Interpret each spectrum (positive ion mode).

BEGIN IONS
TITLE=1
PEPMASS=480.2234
93.0705 16
97.0282 17
109.0288 138 C6H5O2+
109.1036 20
110.0321 18
112.0761 999 C6H10NO+
113.0794 96
126.0915 186 C7H12NO+
127.0373 76
130.0853 37
131.0511 18
135.0439 19
145.1037 17
154.0869 132 C8H12NO2+
155.0915 29
163.0437 23
172.0966 240 C8H14NO3+
173.1033 35
214.1059 33
238.1038 22
245.0630 167
251.1250 21
256.1187 24
280.1173 70 C14H18NO5+
281.0453 82
281.1245 24
289.0539 20
298.1292 88 C14H20NO6+
315.0794 17
316.1404 22
437.2154 21
477.1624 29
477.2159 31
477.2791 33
478.2250 20
478.2815 41
END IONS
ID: Ion formula probably C24H34NO9+. Observed at 288 s.

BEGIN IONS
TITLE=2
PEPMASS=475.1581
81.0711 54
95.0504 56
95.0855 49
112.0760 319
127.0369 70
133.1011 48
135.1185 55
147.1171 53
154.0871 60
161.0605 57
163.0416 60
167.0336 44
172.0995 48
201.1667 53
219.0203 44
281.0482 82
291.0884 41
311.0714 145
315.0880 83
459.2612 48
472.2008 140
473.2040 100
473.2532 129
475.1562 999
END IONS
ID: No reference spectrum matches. Formula: undetermined. By mass alone: 147.1171 C11H15+, 133.1011 C10H13+, 112.0760 C6H10NO+, 95.0855 C7H11+. Observed at 289 s.

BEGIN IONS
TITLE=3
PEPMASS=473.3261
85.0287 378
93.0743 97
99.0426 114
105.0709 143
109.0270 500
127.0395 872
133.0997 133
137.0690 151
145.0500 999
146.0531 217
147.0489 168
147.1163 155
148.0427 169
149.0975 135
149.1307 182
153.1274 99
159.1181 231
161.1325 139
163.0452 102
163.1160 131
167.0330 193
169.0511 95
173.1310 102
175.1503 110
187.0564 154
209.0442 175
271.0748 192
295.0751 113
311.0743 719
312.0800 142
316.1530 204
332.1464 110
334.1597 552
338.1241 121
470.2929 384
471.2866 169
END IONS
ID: Ion formula probably C29H45O5+. Observed at 287 s.

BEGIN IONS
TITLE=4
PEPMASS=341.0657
85.0292 64 C4H5O2+
131.0478 230
137.0241 110 C7H5O3+
159.0430 219
163.0391 261 C9H7O3+
165.0708 66 C13H9+
165.0925 118
177.0541 224 C10H9O3+
178.0570 68
181.0497 162
187.0388 379 C11H7O3+
193.0663 99
203.0336 170 C11H7O4+
205.0652 584 C15H9O+
206.0698 82
221.0601 323 C15H9O2+
223.0760 999 C15H11O2+
224.0790 120
225.0569 157
233.0599 847 C16H9O2+
234.0664 161
239.0687 115
249.0552 663 C16H9O3+ loss of C2H4O4
250.0606 162
251.0704 943 C16H11O3+ loss of C2H2O4
252.0715 157
253.0502 302 C15H9O4+ loss of C3H4O3
261.0571 164
262.0601 62
267.0642 282
277.0487 189
278.0571 85
279.0645 980 C17H11O4+ loss of CH2O3
280.0709 165
295.0599 376 C17H11O5+ loss of CH2O2
296.0661 73
END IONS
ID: The ion is C18H13O7+. Observed at 251 s.
Candidates, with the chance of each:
- Przewalskinic acid A, O=C(O)C=Cc1ccc(O)c2c1C(C(=O)O)C(c1ccc(O)c(O)c1)O2 as [M+H-H2O]+ (30%)
- Salvianolic acid G, O=C(O)C1Cc2ccc(O)c3c2C(=Cc2ccc(O)c(O)c2O3)C1=O as [M+H]+ (7%)
- O=C(O)C=Cc1ccc(O)c(O)c1C(=Cc1ccc(O)c(O)c1)C(=O)O as [M+H-H2O]+ (4%)
- something else (59%)

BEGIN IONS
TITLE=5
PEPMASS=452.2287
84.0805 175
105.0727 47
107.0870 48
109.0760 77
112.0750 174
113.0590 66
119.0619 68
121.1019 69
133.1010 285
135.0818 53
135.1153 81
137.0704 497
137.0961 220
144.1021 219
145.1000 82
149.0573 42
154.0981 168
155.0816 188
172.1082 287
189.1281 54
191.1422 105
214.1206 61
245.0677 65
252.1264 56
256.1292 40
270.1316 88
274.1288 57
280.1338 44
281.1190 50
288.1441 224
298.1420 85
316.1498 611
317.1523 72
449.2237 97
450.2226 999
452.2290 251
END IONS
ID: Ion formula probably C23H34NO8+. This scan alone may not settle the call. Observed at 254 s.

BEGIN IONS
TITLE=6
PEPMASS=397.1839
93.0708 48 C7H9+
95.0494 60 C6H7O+
119.0838 39
121.1008 47 C9H13+
133.1005 59 C10H13+
135.1176 60 C10H15+
219.1752 66 C15H23O+
243.0505 98 C10H11O7+
245.0625 148 C8H14NaO7+
395.1701 59
395.2006 135
395.2374 62
397.1843 999 precursor
END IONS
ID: Ion formula probably C18H30NaO8+. Observed at 254 s.
Candidates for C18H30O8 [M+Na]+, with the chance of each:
- CC(=O)OC1C(O)C(CO)OC(OC2CC(C(C)C)=CCC2(C)O)C1O (13%)
- something else (87%)

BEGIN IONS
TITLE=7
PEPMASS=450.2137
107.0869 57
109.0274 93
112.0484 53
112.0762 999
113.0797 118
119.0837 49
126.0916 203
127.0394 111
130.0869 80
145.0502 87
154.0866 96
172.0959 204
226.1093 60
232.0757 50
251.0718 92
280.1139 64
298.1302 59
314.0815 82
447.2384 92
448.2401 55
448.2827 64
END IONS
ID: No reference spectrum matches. Formula: undetermined. By mass alone: 154.0866 C8H12NO2+, 145.0502 C6H9O4+, 127.0394 C6H7O3+, 126.0916 C7H12NO+, 112.0762 C6H10NO+. Observed at 289 s.

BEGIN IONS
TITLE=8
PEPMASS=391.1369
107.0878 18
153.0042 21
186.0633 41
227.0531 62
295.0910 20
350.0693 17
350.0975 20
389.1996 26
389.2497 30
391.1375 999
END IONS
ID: Ion formula probably C18H24NaO8+. Observed at 290 s.

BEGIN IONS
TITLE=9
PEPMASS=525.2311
95.0856 39
107.0845 43
109.0989 26
112.0762 159
121.1018 34
123.1158 29
127.0388 27
133.1010 45 C10H13+
135.1164 30
137.1340 40
139.0411 29
147.1180 29
149.1327 28
154.0857 36
163.0391 80 C9H7O3+
181.0497 31
203.0564 50
245.0654 63 C10H13O7+
251.0646 30
259.1676 73 C15H24NaO2+
287.0385 63 C9H12NaO9+
289.0527 999 C9H14NaO9+
290.0568 132
295.0576 88
296.0699 54
297.0705 26
340.1953 26
439.2272 34
479.2281 26
481.2435 62
482.2383 33
483.2569 47
522.2559 26
523.2128 27
523.2897 70
525.2283 314 precursor
END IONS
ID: Ion formula probably C24H38NaO11+. Observed at 274 s.

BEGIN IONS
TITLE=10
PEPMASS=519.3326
105.0703 202 C8H9+
107.0861 214 C8H11+
119.0854 377 C9H11+
121.1006 264 C9H13+
133.1018 370 C10H13+
135.1165 345 C10H15+
139.0391 195 C7H7O3+
145.1019 358 C11H13+
147.1166 400 C11H15+
159.1159 355
161.1333 310 C12H17+
173.1340 353
175.1475 413 C13H19+
185.1321 380 C14H17+
187.1477 950 C14H19+
189.1626 191
199.1470 435
201.1639 411 C15H21+
203.1422 474
205.1600 409
213.1651 402
233.1536 196 C15H21O2+
245.1549 233
249.1475 347
259.1692 363 C17H23O2+
353.2499 269
391.2994 999 C28H39O+
392.3023 300
393.3159 214 C28H41O+
409.3108 502 C28H41O2+
410.3109 209
419.2954 444 C29H39O2+
437.3053 872 C29H41O3+ loss of CH6O4
438.3080 293
455.3133 470
517.2797 205
END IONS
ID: [M+H]+ of C30H46O7; a weak lead is CC1(C)CCC2(C(=O)O)CCC3(C)C(=CCC4C5(C)CC(O)C(O)C(C)(C(=O)O)C5CCC43C)C2C1O or something close to it. Observed at 286 s.
Candidates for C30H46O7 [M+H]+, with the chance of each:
- CC1(C)CCC2(C(=O)O)CCC3(C)C(=CCC4C5(C)CC(O)C(O)C(C)(C(=O)O)C5CCC43C)C2C1O (11%)
- Corosin, CC1CCC2(C(=O)O)CCC3(C)C(=CCC4C5(C)CC(O)C(O)C(C)(C(=O)O)C5CCC43C)C2C1(C)O (4%)
- something else (85%)

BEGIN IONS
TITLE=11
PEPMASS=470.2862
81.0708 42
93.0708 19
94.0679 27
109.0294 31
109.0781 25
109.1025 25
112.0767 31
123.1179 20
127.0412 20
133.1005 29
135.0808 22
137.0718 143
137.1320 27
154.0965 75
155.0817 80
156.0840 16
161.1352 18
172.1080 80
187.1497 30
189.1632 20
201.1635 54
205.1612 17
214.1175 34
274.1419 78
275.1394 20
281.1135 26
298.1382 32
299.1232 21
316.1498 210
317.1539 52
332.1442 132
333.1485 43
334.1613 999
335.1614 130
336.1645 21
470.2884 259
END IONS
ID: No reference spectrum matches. Formula: undetermined. By mass alone: 172.1080 C7H14N3O2+, 155.0817 C7H11N2O2+. Observed at 278 s.

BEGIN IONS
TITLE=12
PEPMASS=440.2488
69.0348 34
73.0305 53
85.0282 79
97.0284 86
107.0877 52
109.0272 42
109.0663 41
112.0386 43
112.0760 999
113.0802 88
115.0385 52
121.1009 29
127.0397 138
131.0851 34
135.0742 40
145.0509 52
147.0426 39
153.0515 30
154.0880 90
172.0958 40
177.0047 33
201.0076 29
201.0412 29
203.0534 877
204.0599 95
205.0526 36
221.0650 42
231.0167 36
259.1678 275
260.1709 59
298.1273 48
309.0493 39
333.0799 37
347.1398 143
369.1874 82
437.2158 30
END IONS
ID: Ion formula probably C19H38NO10+. Another ion of the same compound would help confirm this. Observed at 263 s.

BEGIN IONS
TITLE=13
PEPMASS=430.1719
70.0668 136
81.0363 68
81.0718 349
85.0288 187 C4H5O2+
87.0092 75
95.0857 118 C7H11+
97.0279 127 C5H5O2+
99.0437 100 C5H7O2+
105.0180 138 C3H5O4+
107.0847 69 C8H11+
109.0285 280 C6H5O2+
109.1038 83
121.0651 68 C8H9O+
121.1042 89
127.0387 517 C6H7O3+
128.0736 80
130.0877 368
131.0895 90
137.1307 156
145.0502 224 C6H9O4+
159.0283 363 C6H7O5+
163.0394 89 C9H7O3+
165.0892 70
181.1250 73
187.0598 115 C8H11O5+
205.0706 70 C8H13O6+
211.1330 61 C12H19O3+
231.0485 98
232.1178 99 C10H18NO5+
256.1210 67
274.1295 210 C12H20NO6+
292.1395 999 C12H22NO7+
293.1408 113
383.1048 71
391.1423 89
428.2610 133
END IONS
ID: Ion formula probably C19H28NO10+. This scan alone may not settle the call. Observed at 271 s.

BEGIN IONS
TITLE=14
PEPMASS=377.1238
117.0329 55 C8H5O+
144.0560 70
145.0286 224 C9H5O2+
158.0738 118
161.0592 203 C10H9O2+
161.0970 86 C11H13O+
162.0674 76
167.0849 59 C13H11+
169.0670 75
171.0295 60 C7H7O5+
173.0973 71 C12H13O+
174.0685 71
175.0754 76 C11H11O2+
176.0449 88
177.0546 359 C10H9O3+
177.0910 82 C11H13O2+
185.0596 58 C12H9O2+
186.0676 112 C12H10O2+•
187.0760 130 C12H11O2+
188.0458 90
189.0904 126 C12H13O2+
190.0609 82
191.0705 54 C11H11O3+
201.0911 999 C13H13O2+
202.0945 155
203.1053 90
213.0902 54
214.0630 132 C13H10O3+•
215.0692 60
227.1064 190 C15H15O2+
228.1075 53
229.0843 109
231.1031 89
232.0737 208 C13H12O4+•
255.1031 116
273.1123 262 C16H17O4+
END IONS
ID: Ion C19H21O8+, likely [M+H]+ of C19H20O8; structure open. Observed at 270 s.

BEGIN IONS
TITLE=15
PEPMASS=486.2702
93.0711 31
95.0873 41
107.0876 66
109.0292 50 C6H5O2+
109.1024 96
112.0753 999 C6H10NO+
113.0783 76
119.0860 36
121.1037 42
123.1181 34
127.0406 77
133.1004 40 C10H13+
135.1172 148 C10H15+
137.0587 32
137.1334 25
145.1002 61
147.0461 130
147.1176 49 C11H15+
153.1276 239 C10H17O+
154.0876 176
159.1193 56
161.1327 39
163.0380 34
163.1111 59 C11H15O+
172.0997 40
173.1336 57 C13H17+
177.0554 30
179.0343 54 C9H7O4+
187.1494 37
191.1431 29
201.1641 97 C15H21+
205.1593 33
219.1756 44
280.1178 50 C14H18NO5+
298.1278 45
484.2569 40
END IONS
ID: Ion formula probably C24H40NO9+. The call may need more than this one scan. Observed at 257 s.

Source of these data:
Source given for the study: food metagenome
Mass spectrometer: maXis
Method: dilution 1x
Material: Simple truth organic basil leaves
Data set: GFOP - subsets - Qemistree
Keywords: food, global foodomics
MassIVE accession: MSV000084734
